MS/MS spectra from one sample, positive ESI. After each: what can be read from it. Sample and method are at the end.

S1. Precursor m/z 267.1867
85.0988   0.172; 89.0641   0.149; 128.0478   0.198; 139.0514   0.182; 166.0654   0.607 = C12H8N+ loss of C6H15N; 167.0715   0.392 = C12H9N+•; 182.0844   0.299 = C12H10N2+•; 183.0911   1.000 = C12H11N2+ loss of C6H12; 184.0945   0.157; 267.1865   0.322 = C18H23N2+ precursor
ID: Likely formula C18H22N2 ([M+H]+, ion C18H23N2+). A better scan would help confirm this. Confidence 0.86. tR 5.4 min.

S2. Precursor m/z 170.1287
55.0515   0.118; 55.0607   0.125; 59.0604   0.098 = C2H7N2+ loss of C6H9NO; 68.0496   0.205 = C4H6N+ loss of C4H10N2O; 69.0706   0.064 = C5H9+ loss of C3H7N3O; 70.0655   1.000 = C4H8N+ loss of C4H8N2O; 81.0724   0.109; 111.0912   0.536 = C6H11N2+ loss of C2H5NO; 112.0761   0.080 = C6H10NO+ loss of C2H6N2; 170.1269   0.114 = C8H16N3O+ precursor
ID: Likely formula C8H15N3O ([M+H]+, ion C8H16N3O+). Confidence 0.81. tR 12.2 min.

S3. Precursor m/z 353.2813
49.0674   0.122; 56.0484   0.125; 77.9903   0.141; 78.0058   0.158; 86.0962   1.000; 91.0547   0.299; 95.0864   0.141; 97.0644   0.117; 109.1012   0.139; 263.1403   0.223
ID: By mass alone: 109.1012 C8H13+, 95.0864 C7H11+, 91.0547 C7H7+, 86.0962 C5H12N+, 56.0484 C3H6N+. Commonly read as 91.0547 (benzyl or tropylium), 86.0962 (leucine or isoleucine immonium), though other structures fit. Ranked ion formulas (unconfirmed): C20H37N2O3+ (score 0.08, explains 63%). tR 13.4 min.

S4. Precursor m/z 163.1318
45.0332   1.000 = C2H5O+ loss of C6H14O2; 57.0700   0.132 = C4H9+ loss of C4H10O3; 58.0733   0.114; 59.0499   0.116 = C3H7O+ loss of C5H12O2; 79.0566   0.098; 81.0299   0.094; 86.0586   0.112; 91.0538   0.103; 101.0221   0.107; 105.0324   0.173
ID: Best ion formula, uncertain: C8H19O3+. Confidence 0.63. tR 13.7 min.

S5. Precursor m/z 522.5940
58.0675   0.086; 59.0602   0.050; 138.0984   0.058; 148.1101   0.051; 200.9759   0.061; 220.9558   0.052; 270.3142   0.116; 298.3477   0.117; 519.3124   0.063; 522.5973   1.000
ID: Best ion formula, uncertain: C36H76N+. tR 15.6 min.

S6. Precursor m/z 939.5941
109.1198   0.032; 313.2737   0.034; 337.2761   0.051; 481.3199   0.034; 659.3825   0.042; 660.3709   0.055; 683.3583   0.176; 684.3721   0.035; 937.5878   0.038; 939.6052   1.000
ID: Best ion formula, uncertain: C51H88O13P+. tR 15.7 min.

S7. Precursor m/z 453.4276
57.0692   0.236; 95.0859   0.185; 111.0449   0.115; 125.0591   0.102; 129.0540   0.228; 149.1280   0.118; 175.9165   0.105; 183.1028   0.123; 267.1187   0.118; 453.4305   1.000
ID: By mass alone: 111.0449 C6H7O2+, 95.0859 C7H11+, 57.0692 C4H9+. Ranked ion formulas (unconfirmed): C29H57O3+ (score 0.44, explains 41%). tR 17.0 min.

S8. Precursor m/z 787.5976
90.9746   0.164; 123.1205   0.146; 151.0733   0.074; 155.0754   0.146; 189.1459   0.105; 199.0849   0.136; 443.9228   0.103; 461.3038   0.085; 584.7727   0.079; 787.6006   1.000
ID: Best ion formula, uncertain: C43H84N2O8P+. A better scan would help confirm this. tR 18.8 min.

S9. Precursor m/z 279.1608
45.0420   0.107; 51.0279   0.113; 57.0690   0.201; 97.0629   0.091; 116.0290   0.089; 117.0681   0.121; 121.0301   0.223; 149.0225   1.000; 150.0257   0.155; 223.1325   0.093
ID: By mass alone: 57.0690 C4H9+. tR 25.1 min.

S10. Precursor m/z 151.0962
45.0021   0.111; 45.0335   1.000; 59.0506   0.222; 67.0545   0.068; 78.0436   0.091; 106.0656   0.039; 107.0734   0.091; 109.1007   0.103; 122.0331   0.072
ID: By mass alone: 45.0335 C2H5O+. Ranked ion formulas (unconfirmed): C6H15O4+ (score 0.25, explains 36%). tR 26.7 min.

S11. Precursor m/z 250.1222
71.0603   0.159 = C3H7N2+ loss of C6H13NO3S; 78.9840   0.483 = CH3O2S+ loss of C8H17N3O; 96.9948   0.280 = CH5O3S+ loss of C8H15N3; 120.0504   0.148; 173.0736   0.714 = C7H13N2OS+ loss of C2H7NO2; 173.1035   0.143; 191.0814   0.154; 192.0688   1.000 = C7H14NO3S+ loss of C2H6N2; 206.0986   0.143; 209.0964   0.187 = C7H17N2O3S+ loss of C2H3N
ID: Best ion formula, uncertain: C9H20N3O3S+. This ion alone may not settle the call. Confidence 0.85. tR 27.7 min.

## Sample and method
Organism or sample type: Nepenthes x ventrata
Instrument: Bruker Daltonics maXis series
Preparation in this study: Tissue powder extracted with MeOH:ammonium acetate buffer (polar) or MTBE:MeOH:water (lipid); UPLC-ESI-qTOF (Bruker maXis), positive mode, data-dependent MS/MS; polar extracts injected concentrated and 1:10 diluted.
Run details: time: 0 h; method: diluted 1:10 injection, positive mode; material: leaf blade; extract: non-polar (MTBE); treatment: untreated (no prey)
Project: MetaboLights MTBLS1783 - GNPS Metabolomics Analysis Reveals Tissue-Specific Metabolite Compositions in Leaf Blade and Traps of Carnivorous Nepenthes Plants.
Keywords: GNPS Metabolomics MetaboLights
Accession: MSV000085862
